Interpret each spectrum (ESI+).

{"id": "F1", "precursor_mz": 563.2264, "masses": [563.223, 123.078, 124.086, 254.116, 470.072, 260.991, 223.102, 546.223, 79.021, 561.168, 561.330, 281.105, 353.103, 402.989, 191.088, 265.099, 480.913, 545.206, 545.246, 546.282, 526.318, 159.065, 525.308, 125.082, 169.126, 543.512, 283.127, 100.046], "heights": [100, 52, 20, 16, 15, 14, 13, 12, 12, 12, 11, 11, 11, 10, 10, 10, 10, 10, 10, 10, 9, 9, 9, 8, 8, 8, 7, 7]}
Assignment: Low-mass fragments fit 159.065 C7H11O4+, 125.082 C5H9N4+, 124.086 C6H10N3+. No confident formula. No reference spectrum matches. RT = 127 s

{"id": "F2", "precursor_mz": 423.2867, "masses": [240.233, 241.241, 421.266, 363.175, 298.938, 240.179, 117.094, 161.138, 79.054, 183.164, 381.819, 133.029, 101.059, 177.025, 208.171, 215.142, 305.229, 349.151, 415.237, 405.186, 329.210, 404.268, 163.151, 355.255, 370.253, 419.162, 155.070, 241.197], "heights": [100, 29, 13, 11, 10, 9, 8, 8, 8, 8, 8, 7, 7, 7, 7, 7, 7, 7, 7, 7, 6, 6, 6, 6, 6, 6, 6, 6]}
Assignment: Low-mass fragments fit 155.070 C8H11O3+, 101.059 C5H9O2+, 79.054 C6H7+. No confident formula. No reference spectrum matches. RT = 281 s

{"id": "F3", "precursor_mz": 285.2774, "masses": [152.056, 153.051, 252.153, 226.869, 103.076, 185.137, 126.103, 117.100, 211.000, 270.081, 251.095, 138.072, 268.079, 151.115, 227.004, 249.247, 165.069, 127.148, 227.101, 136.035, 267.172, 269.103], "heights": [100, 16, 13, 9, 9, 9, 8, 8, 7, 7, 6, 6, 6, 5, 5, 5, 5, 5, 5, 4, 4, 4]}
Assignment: Low-mass fragments fit 126.103 C6H12N3+, 103.076 C5H11O2+. No confident formula. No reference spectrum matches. RT = 45 s

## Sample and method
Organism: Homo sapiens
Instrument: maXis
Study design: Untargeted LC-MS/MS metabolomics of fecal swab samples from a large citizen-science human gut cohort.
Material: feces
Extract: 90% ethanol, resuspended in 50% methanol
Data set: AmericanGut3K dataset
Keywords: Fecal
Repository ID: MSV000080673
